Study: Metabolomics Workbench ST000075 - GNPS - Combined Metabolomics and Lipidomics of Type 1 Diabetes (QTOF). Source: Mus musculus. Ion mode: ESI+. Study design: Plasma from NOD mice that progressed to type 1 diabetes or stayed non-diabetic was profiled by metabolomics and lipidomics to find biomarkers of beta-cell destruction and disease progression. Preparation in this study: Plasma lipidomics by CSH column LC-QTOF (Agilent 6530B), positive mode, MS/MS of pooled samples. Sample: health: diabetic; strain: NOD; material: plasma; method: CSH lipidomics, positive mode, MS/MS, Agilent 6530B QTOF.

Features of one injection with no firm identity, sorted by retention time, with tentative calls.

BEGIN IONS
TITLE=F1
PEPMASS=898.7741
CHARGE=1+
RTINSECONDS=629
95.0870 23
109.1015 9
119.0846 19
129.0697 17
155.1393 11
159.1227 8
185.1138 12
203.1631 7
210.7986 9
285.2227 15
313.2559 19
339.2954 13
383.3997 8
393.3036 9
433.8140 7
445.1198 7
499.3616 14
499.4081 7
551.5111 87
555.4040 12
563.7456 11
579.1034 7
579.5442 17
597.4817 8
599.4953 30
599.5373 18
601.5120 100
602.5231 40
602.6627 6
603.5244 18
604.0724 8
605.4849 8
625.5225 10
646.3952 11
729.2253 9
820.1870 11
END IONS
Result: Small ions: 129.0697 C10H9+, 119.0846 C9H11+, 109.1015 C8H13+.

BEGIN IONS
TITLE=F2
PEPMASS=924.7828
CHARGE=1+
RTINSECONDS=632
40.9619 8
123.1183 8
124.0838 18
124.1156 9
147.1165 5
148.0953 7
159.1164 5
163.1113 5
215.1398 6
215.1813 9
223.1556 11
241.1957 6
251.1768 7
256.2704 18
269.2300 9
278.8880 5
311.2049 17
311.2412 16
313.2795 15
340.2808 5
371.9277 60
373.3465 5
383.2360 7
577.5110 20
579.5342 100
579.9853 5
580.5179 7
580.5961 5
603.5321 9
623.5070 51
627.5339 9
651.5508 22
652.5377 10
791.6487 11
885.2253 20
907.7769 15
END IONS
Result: Small ions: 159.1164 C12H15+, 147.1165 C11H15+.

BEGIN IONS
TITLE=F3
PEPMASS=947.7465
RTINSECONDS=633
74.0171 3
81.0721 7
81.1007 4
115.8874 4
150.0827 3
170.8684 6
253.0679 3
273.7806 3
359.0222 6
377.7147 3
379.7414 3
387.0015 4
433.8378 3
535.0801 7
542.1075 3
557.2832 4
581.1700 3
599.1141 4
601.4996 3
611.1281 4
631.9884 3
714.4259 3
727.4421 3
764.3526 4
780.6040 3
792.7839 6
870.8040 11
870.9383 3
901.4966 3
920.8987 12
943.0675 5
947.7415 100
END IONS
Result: Composition C59H104KO6+; not identified further. This ion alone may not settle the call.

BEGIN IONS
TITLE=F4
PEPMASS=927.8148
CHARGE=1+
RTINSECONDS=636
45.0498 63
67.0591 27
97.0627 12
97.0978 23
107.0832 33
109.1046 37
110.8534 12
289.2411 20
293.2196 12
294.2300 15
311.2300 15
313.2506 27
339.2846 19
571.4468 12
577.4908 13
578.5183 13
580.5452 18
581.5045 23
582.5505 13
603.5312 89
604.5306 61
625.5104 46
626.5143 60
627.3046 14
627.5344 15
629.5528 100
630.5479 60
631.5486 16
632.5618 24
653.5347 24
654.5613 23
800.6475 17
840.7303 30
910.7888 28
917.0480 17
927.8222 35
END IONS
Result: Ion formula probably C59H108NO6+. The selected precursor is its M+1 isotope peak.

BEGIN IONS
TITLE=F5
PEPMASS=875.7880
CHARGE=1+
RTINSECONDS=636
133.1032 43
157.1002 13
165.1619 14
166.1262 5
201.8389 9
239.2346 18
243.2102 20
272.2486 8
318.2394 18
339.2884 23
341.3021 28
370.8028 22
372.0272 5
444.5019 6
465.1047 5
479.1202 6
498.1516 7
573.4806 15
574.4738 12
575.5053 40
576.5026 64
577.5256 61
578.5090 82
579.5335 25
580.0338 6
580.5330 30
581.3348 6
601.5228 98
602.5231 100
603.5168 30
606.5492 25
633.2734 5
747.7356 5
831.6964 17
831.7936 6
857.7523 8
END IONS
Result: Ion formula probably C55H104NO6+. The selected precursor is its M+1 isotope peak.

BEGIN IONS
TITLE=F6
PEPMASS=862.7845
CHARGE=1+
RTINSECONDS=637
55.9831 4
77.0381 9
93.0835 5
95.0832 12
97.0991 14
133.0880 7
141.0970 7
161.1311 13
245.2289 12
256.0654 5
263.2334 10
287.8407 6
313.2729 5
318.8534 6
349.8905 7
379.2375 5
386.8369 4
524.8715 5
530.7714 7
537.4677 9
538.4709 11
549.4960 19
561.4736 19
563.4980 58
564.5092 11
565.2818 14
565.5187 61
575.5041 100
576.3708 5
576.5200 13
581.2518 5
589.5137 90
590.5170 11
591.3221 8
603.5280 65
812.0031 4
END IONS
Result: C54H104NO6+; most likely C54H100O6 as [M+NH4]+. No structure assigned.

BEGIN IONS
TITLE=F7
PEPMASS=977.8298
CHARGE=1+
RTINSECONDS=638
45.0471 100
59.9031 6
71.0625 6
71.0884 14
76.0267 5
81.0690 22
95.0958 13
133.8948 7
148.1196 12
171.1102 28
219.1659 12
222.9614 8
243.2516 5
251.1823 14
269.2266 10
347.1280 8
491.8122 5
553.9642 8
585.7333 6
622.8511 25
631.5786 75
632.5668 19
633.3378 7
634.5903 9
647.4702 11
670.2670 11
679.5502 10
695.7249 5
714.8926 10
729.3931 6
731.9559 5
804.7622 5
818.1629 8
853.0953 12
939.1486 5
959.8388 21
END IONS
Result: Ion formula probably C63H110NO6+. The selected precursor is its M+1 isotope peak.

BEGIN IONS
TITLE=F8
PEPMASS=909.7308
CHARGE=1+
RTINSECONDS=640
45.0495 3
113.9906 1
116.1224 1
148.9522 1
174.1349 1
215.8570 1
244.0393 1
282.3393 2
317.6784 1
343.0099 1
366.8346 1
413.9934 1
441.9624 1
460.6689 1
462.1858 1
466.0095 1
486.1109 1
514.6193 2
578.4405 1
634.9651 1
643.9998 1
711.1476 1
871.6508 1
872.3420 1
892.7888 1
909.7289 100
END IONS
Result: Ion formula probably C56H102KO6+. This ion alone may not settle the call.

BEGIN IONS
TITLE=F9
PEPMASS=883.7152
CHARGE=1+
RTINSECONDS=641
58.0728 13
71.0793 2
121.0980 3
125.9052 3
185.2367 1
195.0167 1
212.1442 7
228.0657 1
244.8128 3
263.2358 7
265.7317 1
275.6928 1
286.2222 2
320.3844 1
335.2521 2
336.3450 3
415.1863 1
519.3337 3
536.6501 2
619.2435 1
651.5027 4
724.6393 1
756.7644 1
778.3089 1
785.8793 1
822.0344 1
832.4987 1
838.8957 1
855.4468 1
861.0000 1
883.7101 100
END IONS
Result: Composition C54H100KO6+; not identified further. This ion alone may not settle the call.

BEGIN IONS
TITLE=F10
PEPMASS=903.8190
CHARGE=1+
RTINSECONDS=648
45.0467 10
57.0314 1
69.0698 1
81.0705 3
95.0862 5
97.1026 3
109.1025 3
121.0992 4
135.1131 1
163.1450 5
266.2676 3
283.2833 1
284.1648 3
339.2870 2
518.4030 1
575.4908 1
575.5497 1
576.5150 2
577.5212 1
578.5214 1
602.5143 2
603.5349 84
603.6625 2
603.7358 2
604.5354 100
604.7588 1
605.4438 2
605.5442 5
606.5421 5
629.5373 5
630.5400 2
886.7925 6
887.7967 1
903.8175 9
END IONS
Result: Ion formula probably C57H108NO6+. The selected precursor is its M+1 isotope peak.

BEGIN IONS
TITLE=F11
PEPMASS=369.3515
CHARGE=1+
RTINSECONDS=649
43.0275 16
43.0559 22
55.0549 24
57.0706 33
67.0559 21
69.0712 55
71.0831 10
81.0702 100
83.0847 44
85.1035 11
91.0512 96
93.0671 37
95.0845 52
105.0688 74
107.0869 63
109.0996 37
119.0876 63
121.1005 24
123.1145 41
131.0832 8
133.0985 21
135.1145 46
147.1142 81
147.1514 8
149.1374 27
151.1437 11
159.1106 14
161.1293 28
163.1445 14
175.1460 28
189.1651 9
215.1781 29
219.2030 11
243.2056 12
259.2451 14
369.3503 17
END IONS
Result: Composition C27H45+; not identified further. A better scan would help confirm this. Some main peaks are unassigned, so the spectrum may be mixed.

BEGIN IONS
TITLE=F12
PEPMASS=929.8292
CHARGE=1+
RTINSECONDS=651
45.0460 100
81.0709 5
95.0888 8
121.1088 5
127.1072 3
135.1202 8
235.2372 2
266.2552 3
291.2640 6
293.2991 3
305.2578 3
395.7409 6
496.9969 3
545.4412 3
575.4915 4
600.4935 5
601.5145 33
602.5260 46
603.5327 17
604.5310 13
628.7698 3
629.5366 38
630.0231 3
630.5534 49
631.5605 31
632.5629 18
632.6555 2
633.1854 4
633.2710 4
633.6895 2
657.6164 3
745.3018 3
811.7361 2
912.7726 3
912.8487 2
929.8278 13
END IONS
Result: Ion formula probably C58H109N2O6+. This ion alone may not settle the call. Estimated probability 0.68.
Fragment ions: 291.2640 C15H35N2O3+ | 601.5145 C34H69N2O6+ | 602.5260 C39H70O4+• | 629.5366 C40H71NO4+• | 631.5605 C36H75N2O6+ | 632.5629 C40H74NO4+ | 929.8278 C58H109N2O6+ (precursor)

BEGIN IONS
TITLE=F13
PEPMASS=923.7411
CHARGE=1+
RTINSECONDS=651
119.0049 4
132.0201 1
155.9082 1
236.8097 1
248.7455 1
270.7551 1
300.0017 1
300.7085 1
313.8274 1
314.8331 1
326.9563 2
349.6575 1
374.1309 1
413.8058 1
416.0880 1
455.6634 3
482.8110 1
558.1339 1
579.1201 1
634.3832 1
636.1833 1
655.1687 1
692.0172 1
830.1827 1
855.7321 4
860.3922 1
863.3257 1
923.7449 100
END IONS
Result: Ion formula probably C57H104KO6+. This ion alone may not settle the call.

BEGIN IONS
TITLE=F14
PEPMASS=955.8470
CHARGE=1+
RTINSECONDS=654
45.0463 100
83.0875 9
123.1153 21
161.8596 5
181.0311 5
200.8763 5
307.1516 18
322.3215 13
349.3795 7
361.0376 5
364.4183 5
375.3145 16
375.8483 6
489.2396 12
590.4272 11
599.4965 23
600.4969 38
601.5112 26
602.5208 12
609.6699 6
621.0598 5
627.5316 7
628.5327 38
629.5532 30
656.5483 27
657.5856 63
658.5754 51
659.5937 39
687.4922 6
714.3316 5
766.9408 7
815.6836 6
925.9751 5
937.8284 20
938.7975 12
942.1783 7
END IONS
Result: Ion formula probably C61H112NO6+. The selected precursor is its M+1 isotope peak.

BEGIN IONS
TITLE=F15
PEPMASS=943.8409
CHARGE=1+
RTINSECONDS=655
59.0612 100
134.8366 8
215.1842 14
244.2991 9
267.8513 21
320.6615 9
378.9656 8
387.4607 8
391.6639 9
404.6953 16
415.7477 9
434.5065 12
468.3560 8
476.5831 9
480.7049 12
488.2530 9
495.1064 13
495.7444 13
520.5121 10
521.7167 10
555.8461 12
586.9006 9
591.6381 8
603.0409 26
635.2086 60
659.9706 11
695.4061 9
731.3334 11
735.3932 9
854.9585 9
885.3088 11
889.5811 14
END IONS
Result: Ion formula probably C59H111N2O6+. This ion alone may not settle the call. Some main peaks are unassigned, so the spectrum may be mixed.

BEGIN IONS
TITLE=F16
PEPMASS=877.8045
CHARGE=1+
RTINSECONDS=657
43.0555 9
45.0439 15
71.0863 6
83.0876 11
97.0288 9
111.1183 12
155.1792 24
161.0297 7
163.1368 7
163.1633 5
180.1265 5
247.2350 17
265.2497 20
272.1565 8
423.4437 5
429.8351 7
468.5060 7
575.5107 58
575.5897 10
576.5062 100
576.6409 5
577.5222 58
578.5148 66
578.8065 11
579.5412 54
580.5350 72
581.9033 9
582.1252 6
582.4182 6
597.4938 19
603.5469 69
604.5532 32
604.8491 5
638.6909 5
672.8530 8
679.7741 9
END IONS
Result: Ion formula probably C55H106NO6+. The selected precursor is its M+1 isotope peak.
